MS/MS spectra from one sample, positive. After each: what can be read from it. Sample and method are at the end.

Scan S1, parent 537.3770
57.070 <282> [C4H9+]; 67.054 <125> [C5H7+]; 69.070 <87> [C5H9+]; 71.085 <232> [C5H11+]; 81.070 <216> [C6H9+]; 83.085 <174> [C6H11+]; 85.101 <151> [C6H13+]; 93.070 <93> [C7H9+]; 95.085 <249> [C7H11+]; 97.101 <93> [C7H13+]; 109.101 <177> [C8H13+]; 133.101 <275> [C10H13+]; 151.112 <118> [C10H15O+]; 161.096 <191> [C11H13O+]; 179.106 <134> [C11H15O2+]; 189.091 <114> [C12H13O2+]; 225.111 <160> [C12H17O4+]; 537.378 <999> [C29H54NaO7+ (precursor)]
ID: Tentative composition C29H54NaO7+. Eluted at 8.6 min.

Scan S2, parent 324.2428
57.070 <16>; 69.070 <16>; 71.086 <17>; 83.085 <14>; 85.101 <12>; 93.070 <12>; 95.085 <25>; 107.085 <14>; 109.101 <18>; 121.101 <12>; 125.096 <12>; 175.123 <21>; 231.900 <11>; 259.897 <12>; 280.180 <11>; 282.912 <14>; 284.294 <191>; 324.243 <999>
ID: Tentative composition C21H30N3+. Eluted at 8.6 min.

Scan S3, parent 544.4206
57.070 <202> [C4H9+]; 67.054 <151> [C5H7+]; 81.070 <342> [C6H9+]; 83.085 <146> [C6H11+]; 95.049 <165> [C6H7O+]; 95.085 <199> [C7H11+]; 97.101 <194> [C7H13+]; 107.085 <191> [C8H11+]; 109.065 <154> [C7H9O+]; 125.096 <247>; 133.101 <999> [C10H13+]; 153.091 <278> [C9H13O2+]; 189.112 <291> [C9H17O4+]; 207.101 <166> [C12H15O3+]; 227.127 <615> [C12H19O4+]; 245.137 <325>; 339.288 <473> [C21H39O3+]; 509.381 <274> [C30H53O6+ loss of H2O + NH3]
ID: Tentative composition C30H58NO7+. Eluted at 8.6 min.

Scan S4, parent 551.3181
57.070 <38> [C4H9+]; 71.085 <40> [C5H11+]; 81.070 <54> [C6H9+]; 83.085 <36> [C6H11+]; 93.070 <33> [C7H9+]; 95.085 <57> [C7H11+]; 107.085 <39> [C8H11+]; 109.065 <34> [C7H9O+]; 109.101 <50> [C8H13+]; 127.112 <51> [C8H15O+]; 149.096 <33> [C10H13O+]; 298.346 <43>; 449.250 <83> [C23H38NaO7+]; 451.268 <51>; 477.246 <79> [C24H38NaO8+ loss of C4H10O]; 495.255 <45> [C24H40NaO9+ loss of C4H8]; 533.400 <43>; 551.318 <999> [C28H48NaO9+ (precursor)]
ID: Likely formula C28H48O9 ([M+Na]+, ion C28H48NaO9+). A better scan would help confirm this. Eluted at 8.6 min.

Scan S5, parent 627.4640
81.070 <172> [C6H9+]; 83.085 <140> [C6H11+]; 93.070 <100> [C7H9+]; 95.085 <278> [C7H11+]; 107.085 <166> [C8H11+]; 109.101 <208> [C8H13+]; 119.085 <105> [C9H11+]; 121.101 <137>; 133.101 <104> [C10H13+]; 147.117 <164> [C11H15+]; 149.132 <193> [C11H17+]; 159.117 <143> [C12H15+]; 161.132 <223> [C12H17+]; 173.132 <98> [C13H17+]; 175.148 <111> [C13H19+]; 421.344 <106>; 439.357 <999> [C30H47O2+]; 440.359 <214>
ID: Likely formula C39H62O6 ([M+H]+, ion C39H63O6+). A better scan would help confirm this. Eluted at 8.7 min.
Ranked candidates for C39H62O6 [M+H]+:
  C=C(C)C1CCC2(C(=O)OCC)CCC3(C)C(CCC4C5(C)CCC(OC(=O)CC(C)(C)CC(=O)O)C(C)(C)C5CCC43C)C12, p=6%
  C=C(C)C1CCC2(C(=O)OCCC)CCC3(C)C(CCC4C5(C)CCC(OC(=O)CC(C)(C)C(=O)O)C(C)(C)C5CCC43C)C12, p=5%
  CC1(C)CCC2(C(=O)O)CCC3(C)C(=CCC4C5(C)CCC(OC(=O)CCCCCCCC(=O)O)C(C)(C)C5CCC43C)C2C1 (in silico), p=3%
  not listed, p=86%

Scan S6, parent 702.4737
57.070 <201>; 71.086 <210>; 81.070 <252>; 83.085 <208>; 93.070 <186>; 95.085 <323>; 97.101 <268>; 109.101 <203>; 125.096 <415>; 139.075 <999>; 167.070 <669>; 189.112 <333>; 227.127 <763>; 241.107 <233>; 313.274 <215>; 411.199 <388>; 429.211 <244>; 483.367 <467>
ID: Low-mass fragments fit 109.101 C8H13+, 97.101 C7H13+, 95.085 C7H11+, 93.070 C7H9+, 83.085 C6H11+, 81.070 C6H9+, 71.086 C5H11+, 57.070 C4H9+. Eluted at 8.7 min.

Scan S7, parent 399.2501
55.054 <296> [C4H7+]; 57.070 <778> [C4H9+ (piece *CCCC)]; 67.054 <94> [C5H7+]; 69.070 <142> [C5H9+]; 81.070 <110> [C6H9+]; 83.085 <328> [C6H11+]; 95.085 <125> [C7H11+]; 97.065 <334> [C6H9O+]; 98.984 <176> [H4O4P+]; 101.096 <424> [C6H13O+ (piece *CCOCCCC)]; 109.101 <97> [C8H13+]; 115.075 <186> [C6H11O2+]; 143.010 <160> [C2H8O5P+]; 199.073 <999> [C6H16O5P+]; 299.161 <481> [C12H28O6P+ (piece *OP(=O)(OCCOCCCC)OCCOCCCC)]; 311.294 <140>; 372.205 <123>; 399.248 <94> [C18H40O7P+ (precursor)]
ID: Likely Tri(butoxyethyl)phosphate, CCCCOCCOP(=O)(OCCOCCCC)OCCOCCCC (C18H39O7P, [M+H]+). Eluted at 8.7 min.
Ranked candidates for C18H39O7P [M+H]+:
  Tri(butoxyethyl)phosphate, CCCCOCCOP(=O)(OCCOCCCC)OCCOCCCC, p=76%
  not listed, p=24%

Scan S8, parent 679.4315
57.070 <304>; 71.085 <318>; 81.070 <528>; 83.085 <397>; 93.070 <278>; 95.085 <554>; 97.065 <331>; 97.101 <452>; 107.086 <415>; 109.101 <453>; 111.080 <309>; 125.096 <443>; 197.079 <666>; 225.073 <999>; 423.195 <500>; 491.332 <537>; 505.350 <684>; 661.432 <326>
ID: Low-mass fragments fit 111.080 C7H11O+, 109.101 C8H13+, 107.086 C8H11+, 97.101 C7H13+, 97.065 C6H9O+, 95.085 C7H11+, 93.070 C7H9+, 83.085 C6H11+, 81.070 C6H9+, 71.085 C5H11+, 57.070 C4H9+. Eluted at 8.7 min.

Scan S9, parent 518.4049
57.070 <344> [C4H9+]; 67.054 <174> [C5H7+]; 69.070 <168> [C5H9+]; 71.086 <245> [C5H11+]; 81.070 <357> [C6H9+]; 83.085 <296> [C6H11+]; 85.101 <163> [C6H13+]; 95.085 <344> [C7H11+]; 97.101 <520> [C7H13+]; 107.086 <158> [C8H11+]; 109.101 <243> [C8H13+]; 125.096 <591>; 189.112 <527> [C9H17O4+]; 207.102 <239> [C12H15O3+]; 227.127 <999> [C12H19O4+]; 245.138 <617> [C12H21O5+]; 313.273 <803> [C19H37O3+]; 483.366 <936> [C28H51O6+ loss of H2O + NH3]
ID: Tentative composition C28H56NO7+. Eluted at 8.7 min.

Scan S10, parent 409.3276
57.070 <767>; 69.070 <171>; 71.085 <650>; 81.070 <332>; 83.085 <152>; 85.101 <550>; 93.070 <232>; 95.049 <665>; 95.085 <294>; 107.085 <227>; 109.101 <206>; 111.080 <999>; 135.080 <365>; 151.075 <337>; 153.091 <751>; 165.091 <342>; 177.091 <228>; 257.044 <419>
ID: Low-mass fragments fit 151.075 C9H11O2+, 135.080 C9H11O+, 111.080 C7H11O+, 109.101 C8H13+, 107.085 C8H11+, 95.085 C7H11+, 95.049 C6H7O+, 93.070 C7H9+, 85.101 C6H13+, 83.085 C6H11+, 81.070 C6H9+, 71.085 C5H11+, 69.070 C5H9+, 57.070 C4H9+. Eluted at 8.7 min.

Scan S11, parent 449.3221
71.085 <13> [C5H11+]; 81.070 <13> [C6H9+]; 95.085 <50> [C7H11+]; 109.101 <17> [C8H13+]; 111.044 <23> [C6H7O2+]; 119.085 <15> [C9H11+]; 121.101 <16>; 133.101 <15> [C10H13+]; 145.101 <17> [C11H13+]; 159.116 <13> [C12H15+]; 161.132 <14> [C12H17+]; 175.148 <25> [C13H19+]; 187.148 <167> [C14H19+]; 188.151 <13>; 201.164 <43> [C15H21+]; 215.179 <19> [C16H23+]; 389.320 <14>; 449.323 <999> [C25H46NaO5+ (precursor)]
ID: Tentative composition C25H46NaO5+. A better scan would help confirm this. Eluted at 8.7 min.

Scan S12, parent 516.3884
57.070 <388> [C4H9+]; 71.086 <346> [C5H11+]; 81.070 <424> [C6H9+]; 83.086 <231> [C6H11+]; 85.101 <242> [C6H13+]; 95.085 <500> [C7H11+]; 99.044 <455> [C5H7O2+]; 109.101 <367> [C8H13+]; 123.080 <390> [C8H11O+]; 125.060 <206> [C7H9O2+]; 165.091 <438> [C10H13O2+]; 179.107 <284> [C11H15O2+]; 183.102 <378> [C10H15O3+]; 207.101 <999> [C12H15O3+]; 225.112 <419> [C12H17O4+]; 239.236 <333> [C16H31O+]; 481.351 <714> [C28H49O6+ loss of H2O + NH3]; 516.384 <364> [C28H54NO7+ (precursor)]
ID: Likely formula C28H50O7 ([M+NH4]+, ion C28H54NO7+). Eluted at 8.7 min.

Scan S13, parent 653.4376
57.070 <45> [C4H9+]; 69.070 <35> [C5H9+]; 71.085 <35> [C5H11+]; 81.070 <47> [C6H9+]; 83.085 <37> [C6H11+]; 93.070 <40> [C7H9+]; 95.085 <81> [C7H11+]; 97.101 <43> [C7H13+]; 109.101 <53> [C8H13+]; 125.096 <29>; 133.101 <39> [C10H13+]; 149.096 <29> [C10H13O+]; 153.091 <34> [C9H13O2+]; 211.094 <131> [C9H16NaO4+]; 283.263 <57> [C18H35O2+]; 311.295 <43> [C20H39O2+]; 465.334 <58> [C29H46NaO3+]; 653.438 <999> [C38H62NaO7+ (precursor)]
ID: Likely formula C38H62O7 ([M+Na]+, ion C38H62NaO7+). This ion alone may not settle the call. Eluted at 8.7 min.

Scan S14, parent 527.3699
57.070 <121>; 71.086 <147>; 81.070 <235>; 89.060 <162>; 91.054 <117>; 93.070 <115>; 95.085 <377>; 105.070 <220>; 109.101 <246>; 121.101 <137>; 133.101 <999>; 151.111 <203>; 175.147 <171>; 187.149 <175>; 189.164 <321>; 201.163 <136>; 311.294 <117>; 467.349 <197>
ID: Precursor loses C2H4O2 to 467.349. Low-mass fragments fit 151.111 C10H15O+, 133.101 C10H13+, 109.101 C8H13+, 105.070 C8H9+, 95.085 C7H11+, 93.070 C7H9+, 91.054 C7H7+, 89.060 C4H9O2+, 81.070 C6H9+, 71.086 C5H11+, 57.070 C4H9+. Often a marker: 89.060 (polyethylene glycol unit); isomers are possible. Ranked ion formulas (unconfirmed): C31H52NaO5+ (100% of fragment height); C28H51N2O7+ (100% of fragment height). Eluted at 8.8 min.

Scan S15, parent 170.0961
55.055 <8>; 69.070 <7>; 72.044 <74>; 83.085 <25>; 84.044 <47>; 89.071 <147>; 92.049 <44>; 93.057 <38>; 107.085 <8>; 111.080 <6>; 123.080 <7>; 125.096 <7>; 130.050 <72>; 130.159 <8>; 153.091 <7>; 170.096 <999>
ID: Ion formula C12H12N+; adduct and structure open. Eluted at 8.8 min.

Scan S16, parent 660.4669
81.070 <171> [C6H9+]; 83.085 <369> [C6H11+]; 95.085 <208> [C7H11+]; 97.101 <281> [C7H13+]; 111.080 <187> [C7H11O+]; 125.096 <387>; 143.070 <408> [C7H11O3+]; 175.097 <341> [C8H15O4+]; 189.112 <380> [C9H17O4+]; 199.096 <501> [C10H15O4+]; 213.112 <687> [C11H17O4+]; 227.128 <999> [C12H19O4+]; 369.191 <530>; 387.201 <517> [C19H31O8+]; 455.336 <230> [C26H47O6+]; 469.351 <228> [C27H49O6+]; 483.368 <408> [C28H51O6+]; 625.430 <348> [C35H61O9+ loss of H2O + NH3]
ID: Tentative composition C35H66NO10+. Eluted at 8.8 min.

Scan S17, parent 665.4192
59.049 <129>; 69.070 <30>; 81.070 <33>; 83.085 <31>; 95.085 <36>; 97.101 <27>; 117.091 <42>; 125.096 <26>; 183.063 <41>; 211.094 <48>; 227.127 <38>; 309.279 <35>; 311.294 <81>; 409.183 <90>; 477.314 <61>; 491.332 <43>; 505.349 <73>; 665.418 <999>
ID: Low-mass fragments fit 117.091 C6H13O2+, 97.101 C7H13+, 95.085 C7H11+, 83.085 C6H11+, 81.070 C6H9+, 69.070 C5H9+, 59.049 C3H7O+. Eluted at 8.8 min.

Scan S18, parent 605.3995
57.070 <20> [C4H9+]; 67.054 <13> [C5H7+]; 81.070 <27> [C6H9+]; 95.049 <12> [C6H7O+]; 95.085 <24> [C7H11+]; 107.085 <16> [C8H11+]; 125.096 <13>; 135.116 <13> [C10H15+]; 171.028 <24> [C7H7O5+]; 235.094 <29> [C11H16NaO4+]; 249.110 <61> [C12H18NaO4+]; 263.126 <37> [C13H20NaO4+]; 305.171 <20> [C16H26NaO4+]; 349.162 <60> [C17H26NaO6+]; 449.323 <116> [C25H46NaO5+]; 491.328 <14>; 587.389 <28> [C33H56NaO7+ loss of H2O]; 605.401 <999> [C33H58NaO8+ (precursor)]
ID: Tentative composition C33H58NaO8+. Eluted at 8.8 min.

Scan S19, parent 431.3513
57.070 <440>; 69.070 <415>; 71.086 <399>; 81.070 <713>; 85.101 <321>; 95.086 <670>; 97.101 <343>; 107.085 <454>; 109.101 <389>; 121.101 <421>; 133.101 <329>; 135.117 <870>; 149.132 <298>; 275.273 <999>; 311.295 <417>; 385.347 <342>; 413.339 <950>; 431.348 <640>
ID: Low-mass fragments fit 149.132 C11H17+, 135.117 C10H15+, 133.101 C10H13+, 109.101 C8H13+, 107.085 C8H11+, 97.101 C7H13+, 95.086 C7H11+, 85.101 C6H13+, 81.070 C6H9+, 71.086 C5H11+, 69.070 C5H9+, 57.070 C4H9+. Eluted at 8.8 min.

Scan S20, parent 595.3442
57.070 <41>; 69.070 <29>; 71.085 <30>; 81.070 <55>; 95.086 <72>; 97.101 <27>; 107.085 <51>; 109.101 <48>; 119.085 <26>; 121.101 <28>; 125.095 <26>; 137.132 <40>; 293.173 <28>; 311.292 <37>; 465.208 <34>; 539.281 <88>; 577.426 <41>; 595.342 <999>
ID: Precursor loses C4H8 to 539.281. Low-mass fragments fit 137.132 C10H17+, 119.085 C9H11+, 109.101 C8H13+, 107.085 C8H11+, 97.101 C7H13+, 95.086 C7H11+, 81.070 C6H9+, 71.085 C5H11+, 69.070 C5H9+, 57.070 C4H9+. Eluted at 8.8 min.

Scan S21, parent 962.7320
87.044 <34>; 89.060 <85> [C4H9O2+]; 97.101 <43> [C7H13+]; 99.080 <42> [C6H11O+]; 100.075 <54>; 101.096 <111> [C6H13O+]; 115.075 <36>; 115.112 <703> [C7H15O+]; 117.091 <382> [C6H13O2+]; 133.086 <51> [C6H13O3+]; 156.138 <63> [C9H18NO+]; 173.153 <999> [C10H21O2+]; 174.156 <47>; 175.132 <71> [C9H19O3+]; 231.195 <127> [C13H27O3+]; 233.174 <45> [C12H25O4+]; 311.294 <352> [C20H39O2+]; 312.297 <36>
ID: Tentative composition C49H104NO16+. Eluted at 8.9 min.
Ranked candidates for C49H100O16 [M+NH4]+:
  CCCCOCC(C)OCC(C)OCC(C)OCC(C)OCC(C)OCC(C)OCC(C)OCC(C)OCC(C)OCC(C)OCC(C)OCC(C)OCC(C)OCC(C)OCC(C)O (in silico), p=13%
  not listed, p=87%

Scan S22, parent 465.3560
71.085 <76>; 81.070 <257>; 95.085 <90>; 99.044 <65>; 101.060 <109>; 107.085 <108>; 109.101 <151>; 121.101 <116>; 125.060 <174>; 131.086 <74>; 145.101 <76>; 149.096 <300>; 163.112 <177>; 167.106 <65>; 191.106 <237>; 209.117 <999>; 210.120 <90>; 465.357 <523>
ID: Ranked ion formulas (unconfirmed): C28H49O5+ (96% of fragment height). If right, neutral C28H48O5, [M+H]+. Under C28H49O5+: fragments: 209.117 C12H17O3+, 191.106 C12H15O2+, 167.106 C10H15O2+, 163.112 C11H15O+, 149.096 C10H13O+, 145.101 C11H13+, 131.086 C10H11+, 125.060 C7H9O2+, 109.101 C8H13+, 107.085 C8H11+, 101.060 C5H9O2+, 99.044 C5H7O2+, 95.085 C7H11+, 81.070 C6H9+, 71.085 C5H11+. Eluted at 8.9 min.

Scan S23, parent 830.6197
87.044 <24>; 89.060 <176> [C4H9O2+]; 95.086 <25>; 133.086 <132> [C6H13O3+]; 177.112 <38>; 311.294 <999> [C20H39O2+]; 312.298 <128>
ID: Likely CCCCCCCCCCCCCCCCCC(=O)OCCOCCOCCOCCOCCOCCOCCOCCOCCOCCOCCOCCO or a close isomer (C42H84O14, [M+NH4]+). Eluted at 8.9 min.
Ranked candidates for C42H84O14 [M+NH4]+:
  CCCCCCCCCCCCCCCCCC(=O)OCCOCCOCCOCCOCCOCCOCCOCCOCCOCCOCCOCCO, p=73%
  not listed, p=27%

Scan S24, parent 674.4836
55.054 <134> [C4H7+]; 57.070 <141> [C4H9+]; 71.086 <114> [C5H11+]; 83.085 <475> [C6H11+]; 95.085 <135> [C7H11+]; 97.101 <281> [C7H13+]; 111.080 <260> [C7H11O+]; 125.096 <463>; 157.086 <183> [C8H13O3+]; 175.096 <507> [C8H15O4+]; 189.112 <531> [C9H17O4+]; 213.112 <898> [C11H17O4+]; 227.127 <999> [C12H19O4+]; 383.206 <755>; 401.216 <562> [C20H33O8+]; 469.352 <345> [C27H49O6+]; 483.367 <328> [C28H51O6+]; 639.445 <364> [C36H63O9+ loss of H2O + NH3]
ID: Tentative composition C36H68NO10+. Eluted at 8.9 min.

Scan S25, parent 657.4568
55.054 <186> [C4H7+]; 57.070 <181> [C4H9+]; 81.070 <180> [C6H9+]; 83.085 <693> [C6H11+]; 95.085 <220> [C7H11+]; 97.101 <408> [C7H13+]; 111.080 <379> [C7H11O+]; 125.096 <640>; 157.086 <242> [C8H13O3+]; 175.096 <679> [C8H15O4+]; 189.112 <662> [C9H17O4+]; 213.112 <957> [C11H17O4+]; 227.127 <999> [C12H19O4+]; 383.206 <850> [C20H31O7+]; 401.216 <642> [C20H33O8+]; 469.352 <365> [C27H49O6+]; 483.367 <395> [C28H51O6+]; 639.446 <397> [C36H63O9+ loss of H2O]
ID: Tentative composition C36H65O10+. Eluted at 8.9 min.

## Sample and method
Source given for the study: built environment
Instrument: Q Exactive
Run details: material: metal surface swab; method: C18 positive ESI Q Exactive Plus; setting: office building; surface location: buildingMap; extract: 50% ethanol
Study: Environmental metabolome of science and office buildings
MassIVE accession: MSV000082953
